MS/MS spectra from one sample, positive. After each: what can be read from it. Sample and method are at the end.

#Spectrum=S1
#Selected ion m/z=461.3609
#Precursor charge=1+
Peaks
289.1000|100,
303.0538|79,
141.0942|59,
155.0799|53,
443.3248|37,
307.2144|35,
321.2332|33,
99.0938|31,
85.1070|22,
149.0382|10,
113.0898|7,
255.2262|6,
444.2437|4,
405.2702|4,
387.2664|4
Composition C29H49O4+; not identified further. A better scan would help confirm this. Some main peaks are unassigned, so the spectrum may be mixed. It comes off at 3605 s.

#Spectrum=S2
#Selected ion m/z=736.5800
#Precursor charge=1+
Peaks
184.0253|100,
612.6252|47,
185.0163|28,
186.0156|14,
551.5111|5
Tentative composition C40H83NO8P+. A better scan would help confirm this. It comes off at 3607 s.

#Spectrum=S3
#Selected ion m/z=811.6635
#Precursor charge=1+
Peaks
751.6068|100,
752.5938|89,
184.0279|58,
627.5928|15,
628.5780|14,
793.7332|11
Tentative composition C45H93N2NaO6P+. A better scan would help confirm this. Confidence 0.70. It comes off at 3609 s.
Peak formulas, by exact mass: 752.5938 = C42H84NNaO6P+ loss of C3H9N; 751.6068 = C42H85N2NaO5P+ loss of C3H8O

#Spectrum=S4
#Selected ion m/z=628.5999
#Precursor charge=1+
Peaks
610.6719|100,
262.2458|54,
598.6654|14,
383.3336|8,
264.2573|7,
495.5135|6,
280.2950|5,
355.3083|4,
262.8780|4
Composition C42H78NO2+; not identified further. A better scan would help confirm this. Some main peaks are unassigned, so the spectrum may be mixed. It comes off at 3611 s.

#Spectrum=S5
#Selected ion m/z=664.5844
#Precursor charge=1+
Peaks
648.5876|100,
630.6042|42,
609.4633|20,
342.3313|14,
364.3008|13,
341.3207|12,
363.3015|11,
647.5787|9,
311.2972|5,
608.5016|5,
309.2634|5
Tentative composition C41H78NO5+. It comes off at 3617 s.

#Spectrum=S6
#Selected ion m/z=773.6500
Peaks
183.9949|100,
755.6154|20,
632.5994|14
Tentative composition C44H90N2O6P+. A better scan would help confirm this. It comes off at 3620 s.

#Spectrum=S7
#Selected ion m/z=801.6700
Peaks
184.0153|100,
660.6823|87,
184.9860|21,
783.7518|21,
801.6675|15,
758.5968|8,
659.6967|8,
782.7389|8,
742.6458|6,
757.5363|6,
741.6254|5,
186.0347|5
Tentatively the lipid PE-Cer 44:2;O2 (C46H91N2O6P, [M+H]+). What was isolated is the M+2 isotope of that ion. Confidence 0.55. It comes off at 3621 s.

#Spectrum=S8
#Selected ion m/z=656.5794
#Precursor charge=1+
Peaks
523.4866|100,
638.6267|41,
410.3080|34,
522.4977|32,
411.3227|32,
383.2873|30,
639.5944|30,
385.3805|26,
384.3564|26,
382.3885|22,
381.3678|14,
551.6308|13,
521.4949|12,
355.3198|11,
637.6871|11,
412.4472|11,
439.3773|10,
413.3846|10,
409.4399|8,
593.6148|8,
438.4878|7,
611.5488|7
Tentative composition C39H78NO6+. It comes off at 3638 s.

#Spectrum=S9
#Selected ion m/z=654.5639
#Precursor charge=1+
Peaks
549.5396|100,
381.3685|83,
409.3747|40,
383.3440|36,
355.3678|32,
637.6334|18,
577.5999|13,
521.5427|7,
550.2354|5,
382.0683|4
Composition C39H76NO6+; not identified further. A better scan would help confirm this. Some main peaks are unassigned, so the spectrum may be mixed. It comes off at 3647 s.

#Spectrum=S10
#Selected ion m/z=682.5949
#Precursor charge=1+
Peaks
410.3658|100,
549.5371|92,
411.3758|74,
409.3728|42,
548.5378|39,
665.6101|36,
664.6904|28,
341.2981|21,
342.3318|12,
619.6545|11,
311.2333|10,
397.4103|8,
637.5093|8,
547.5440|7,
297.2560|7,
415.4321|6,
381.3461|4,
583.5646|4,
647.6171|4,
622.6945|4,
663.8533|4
Tentative composition C41H80NO6+. It comes off at 3648 s.

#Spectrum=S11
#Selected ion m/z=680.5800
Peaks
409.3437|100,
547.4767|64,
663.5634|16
Composition C41H78NO6+; not identified further. A better scan would help confirm this. It comes off at 3653 s.

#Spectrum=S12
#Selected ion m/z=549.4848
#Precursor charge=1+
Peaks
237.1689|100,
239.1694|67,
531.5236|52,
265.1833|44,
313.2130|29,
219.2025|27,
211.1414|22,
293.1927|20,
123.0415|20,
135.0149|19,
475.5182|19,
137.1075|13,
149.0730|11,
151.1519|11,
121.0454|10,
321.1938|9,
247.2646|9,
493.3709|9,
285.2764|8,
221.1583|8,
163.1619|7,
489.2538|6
Composition C35H65O4+; not identified further. A better scan would help confirm this. It comes off at 3654 s.

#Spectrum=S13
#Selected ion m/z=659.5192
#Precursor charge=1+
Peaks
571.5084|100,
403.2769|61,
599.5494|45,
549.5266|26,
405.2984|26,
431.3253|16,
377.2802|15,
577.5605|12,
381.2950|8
Composition C39H72NaO6+; not identified further. A better scan would help confirm this. It comes off at 3655 s.

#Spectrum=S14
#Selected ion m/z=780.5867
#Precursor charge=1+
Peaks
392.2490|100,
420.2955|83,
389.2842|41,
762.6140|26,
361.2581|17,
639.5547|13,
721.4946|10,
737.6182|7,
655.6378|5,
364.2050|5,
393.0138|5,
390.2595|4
Composition C45H83NO7P+; not identified further. A better scan would help confirm this. Confidence 0.97. It comes off at 3659 s.
Peak formulas, by exact mass: 389.2842 = C28H37O+

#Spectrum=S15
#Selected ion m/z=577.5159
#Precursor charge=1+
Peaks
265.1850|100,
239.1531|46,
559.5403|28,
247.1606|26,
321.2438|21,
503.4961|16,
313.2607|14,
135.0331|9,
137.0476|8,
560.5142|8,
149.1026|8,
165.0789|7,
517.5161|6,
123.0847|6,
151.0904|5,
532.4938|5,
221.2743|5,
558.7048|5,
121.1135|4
Composition C37H69O4+; not identified further. A better scan would help confirm this. It comes off at 3662 s.

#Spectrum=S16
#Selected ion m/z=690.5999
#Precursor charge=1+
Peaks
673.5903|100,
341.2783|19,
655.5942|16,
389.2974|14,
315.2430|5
Tentative composition C43H80NO5+. Some main peaks are unassigned, so the spectrum may be mixed. It comes off at 3664 s.

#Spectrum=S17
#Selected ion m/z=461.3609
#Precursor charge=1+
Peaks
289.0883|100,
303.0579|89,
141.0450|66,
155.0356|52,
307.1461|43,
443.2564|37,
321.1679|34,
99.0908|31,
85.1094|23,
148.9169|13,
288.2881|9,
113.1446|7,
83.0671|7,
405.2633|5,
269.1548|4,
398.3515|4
Composition C29H49O4+; not identified further. A better scan would help confirm this. Some main peaks are unassigned, so the spectrum may be mixed. It comes off at 3672 s.

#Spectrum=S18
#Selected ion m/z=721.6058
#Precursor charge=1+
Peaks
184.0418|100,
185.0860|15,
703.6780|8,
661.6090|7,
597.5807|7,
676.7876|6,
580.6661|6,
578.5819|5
Tentative composition C43H81N2O6+. This ion alone may not settle the call. It comes off at 3676 s.

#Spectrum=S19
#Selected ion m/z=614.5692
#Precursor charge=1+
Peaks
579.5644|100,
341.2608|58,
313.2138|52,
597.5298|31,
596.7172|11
Composition C37H76NO5+; not identified further. Some main peaks are unassigned, so the spectrum may be mixed. It comes off at 3676 s.

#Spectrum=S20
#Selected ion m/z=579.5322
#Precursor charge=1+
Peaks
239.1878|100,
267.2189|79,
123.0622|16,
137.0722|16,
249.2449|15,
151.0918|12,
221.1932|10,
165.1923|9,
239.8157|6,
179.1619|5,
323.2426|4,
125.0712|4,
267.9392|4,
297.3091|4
Composition C37H71O4+; not identified further. A better scan would help confirm this. It comes off at 3677 s.

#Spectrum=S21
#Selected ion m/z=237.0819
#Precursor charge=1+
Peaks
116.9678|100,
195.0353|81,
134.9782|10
Reads as calcium adduct ion (CaC8H21O3S+). Confidence 0.93. It comes off at 3680 s.

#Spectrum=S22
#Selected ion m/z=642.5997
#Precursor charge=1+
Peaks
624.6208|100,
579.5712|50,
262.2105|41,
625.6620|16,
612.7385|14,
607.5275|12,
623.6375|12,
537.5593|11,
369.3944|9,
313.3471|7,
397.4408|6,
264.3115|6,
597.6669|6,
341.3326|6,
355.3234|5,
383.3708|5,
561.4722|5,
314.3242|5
Tentative composition C39H80NO5+. Some main peaks are unassigned, so the spectrum may be mixed. It comes off at 3681 s.

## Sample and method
Source: Mus musculus
MS platform: LTQ Orbitrap Velos
Preparation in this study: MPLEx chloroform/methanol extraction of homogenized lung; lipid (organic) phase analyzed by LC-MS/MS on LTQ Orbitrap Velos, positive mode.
Time: 1 days
Method: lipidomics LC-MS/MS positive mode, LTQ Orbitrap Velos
Material: lung
Data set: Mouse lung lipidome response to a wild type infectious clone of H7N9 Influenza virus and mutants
